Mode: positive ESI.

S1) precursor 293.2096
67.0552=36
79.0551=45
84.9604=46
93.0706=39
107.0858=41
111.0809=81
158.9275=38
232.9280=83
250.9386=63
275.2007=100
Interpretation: Ion formula probably C18H29O3+. Elutes at 4.6 min.
Assigned peaks: 67.0552 C5H7+ | 79.0551 C6H7+ | 93.0706 C7H9+ | 107.0858 C8H11+ | 111.0809 C7H11O+ | 275.2007 C18H27O2+ loss of H2O

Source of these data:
Source: Tabernaemontana coffeoides
Acquired on: Q Exactive
Material: leaves
Extract: ethyl acetate (100%)
Method: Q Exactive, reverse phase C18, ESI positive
Data set: sdiv ecometabolomics toydataset
